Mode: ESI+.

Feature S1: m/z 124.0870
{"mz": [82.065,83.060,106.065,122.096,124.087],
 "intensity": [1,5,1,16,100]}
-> Best ion formula, uncertain: C6H10N3+. Retention time: 1237 s.

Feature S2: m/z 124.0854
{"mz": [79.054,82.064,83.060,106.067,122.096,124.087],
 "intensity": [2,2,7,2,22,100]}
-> Best ion formula, uncertain: C6H10N3+. Retention time: 1239 s.

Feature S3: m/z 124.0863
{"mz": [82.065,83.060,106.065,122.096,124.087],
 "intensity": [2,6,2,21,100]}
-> The ion is C6H10N3+. This scan alone may not settle the call. Retention time: 1241 s.

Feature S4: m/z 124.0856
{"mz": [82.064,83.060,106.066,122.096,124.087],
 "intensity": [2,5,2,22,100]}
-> The ion is C6H10N3+. This scan alone may not settle the call. Retention time: 1242 s.

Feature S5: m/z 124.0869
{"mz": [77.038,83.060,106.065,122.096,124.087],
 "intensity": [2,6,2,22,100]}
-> Best ion formula, uncertain: C6H10N3+. Retention time: 1248 s.

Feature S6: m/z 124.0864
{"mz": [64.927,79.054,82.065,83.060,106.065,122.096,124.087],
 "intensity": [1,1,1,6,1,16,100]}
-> Best ion formula, uncertain: C6H10N3+. Retention time: 1249 s.

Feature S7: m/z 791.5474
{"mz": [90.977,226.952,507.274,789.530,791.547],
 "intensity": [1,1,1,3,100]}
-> The ion is C40H80NaO13+. This ion alone may not settle the call. Retention time: 1266 s.

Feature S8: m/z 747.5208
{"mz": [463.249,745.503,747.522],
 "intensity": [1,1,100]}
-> The ion is C38H76NaO12+. This ion alone may not settle the call. Retention time: 1267 s.

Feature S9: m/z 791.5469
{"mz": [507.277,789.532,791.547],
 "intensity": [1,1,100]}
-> The ion is C40H80NaO13+. This ion alone may not settle the call. Retention time: 1267 s.

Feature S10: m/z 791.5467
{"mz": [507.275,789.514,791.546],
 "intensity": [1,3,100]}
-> Best ion formula, uncertain: C40H80NaO13+. This ion alone may not settle the call. Retention time: 1270 s.

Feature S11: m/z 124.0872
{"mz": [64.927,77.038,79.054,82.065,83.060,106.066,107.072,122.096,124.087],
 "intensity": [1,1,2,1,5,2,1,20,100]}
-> Best ion formula, uncertain: C6H10N3+. Retention time: 1284 s.

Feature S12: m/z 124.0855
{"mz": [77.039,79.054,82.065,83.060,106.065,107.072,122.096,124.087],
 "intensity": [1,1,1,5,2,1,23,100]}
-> Best ion formula, uncertain: C6H10N3+. This scan alone may not settle the call. Retention time: 1287 s.

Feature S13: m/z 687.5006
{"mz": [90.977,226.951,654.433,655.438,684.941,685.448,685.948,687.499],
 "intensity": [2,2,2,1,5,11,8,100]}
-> Reads as inorganic or metal-containing ion. Retention time: 1334 s.

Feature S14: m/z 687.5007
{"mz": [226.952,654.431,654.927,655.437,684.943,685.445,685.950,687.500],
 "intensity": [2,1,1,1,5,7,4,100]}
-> Reads as inorganic or metal-containing ion. Retention time: 1336 s.

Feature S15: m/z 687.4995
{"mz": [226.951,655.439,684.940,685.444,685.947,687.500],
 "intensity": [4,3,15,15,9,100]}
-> Reads as inorganic or metal-containing ion. Retention time: 1338 s.

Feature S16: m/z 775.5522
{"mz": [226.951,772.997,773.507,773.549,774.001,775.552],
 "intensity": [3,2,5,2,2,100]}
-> Best ion formula, uncertain: C40H80NaO12+. This ion alone may not settle the call. Retention time: 1341 s.

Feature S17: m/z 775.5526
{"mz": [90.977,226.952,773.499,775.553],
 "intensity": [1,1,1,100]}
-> Best ion formula, uncertain: C40H80NaO12+. This ion alone may not settle the call. Retention time: 1343 s.

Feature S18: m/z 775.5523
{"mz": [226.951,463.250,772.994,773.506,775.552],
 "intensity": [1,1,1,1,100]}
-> Best ion formula, uncertain: C40H80NaO12+. This ion alone may not settle the call. Retention time: 1345 s.

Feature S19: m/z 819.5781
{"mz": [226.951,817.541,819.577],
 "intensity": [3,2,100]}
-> Best ion formula, uncertain: C42H84NaO13+. This ion alone may not settle the call. Retention time: 1347 s.

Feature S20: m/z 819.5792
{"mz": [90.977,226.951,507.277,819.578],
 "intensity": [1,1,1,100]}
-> Best ion formula, uncertain: C42H84NaO13+. This ion alone may not settle the call. Retention time: 1348 s.

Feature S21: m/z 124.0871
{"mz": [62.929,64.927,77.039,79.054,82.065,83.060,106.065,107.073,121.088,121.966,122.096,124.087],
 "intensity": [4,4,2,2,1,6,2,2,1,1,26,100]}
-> Best ion formula, uncertain: C6H10N3+. This spectrum alone may not be enough to confirm it. Retention time: 1359 s.

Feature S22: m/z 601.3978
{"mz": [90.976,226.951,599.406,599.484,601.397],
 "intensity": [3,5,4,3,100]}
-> Best ion formula, uncertain: C41H54NaO2+. This ion alone may not settle the call. Retention time: 1382 s.

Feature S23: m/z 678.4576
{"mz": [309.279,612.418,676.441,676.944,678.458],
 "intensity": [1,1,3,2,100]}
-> Best ion formula, uncertain: C39H60N5O5+. This scan alone may not settle the call. Retention time: 1397 s.

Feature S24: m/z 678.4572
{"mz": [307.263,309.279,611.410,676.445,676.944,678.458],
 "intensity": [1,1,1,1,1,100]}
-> Best ion formula, uncertain: C39H60N5O5+. This scan alone may not settle the call. Retention time: 1399 s.

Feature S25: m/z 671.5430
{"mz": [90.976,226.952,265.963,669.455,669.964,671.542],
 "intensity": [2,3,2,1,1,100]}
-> Reads as inorganic or metal-containing ion. Retention time: 1408 s.

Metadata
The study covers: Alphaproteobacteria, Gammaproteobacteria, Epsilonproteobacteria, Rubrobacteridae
MS platform: maXis
Sample: extract: acetone extract of biomass; method: C18 reversed phase, positive ESI, maXis QToF; material: bacterial cells
Data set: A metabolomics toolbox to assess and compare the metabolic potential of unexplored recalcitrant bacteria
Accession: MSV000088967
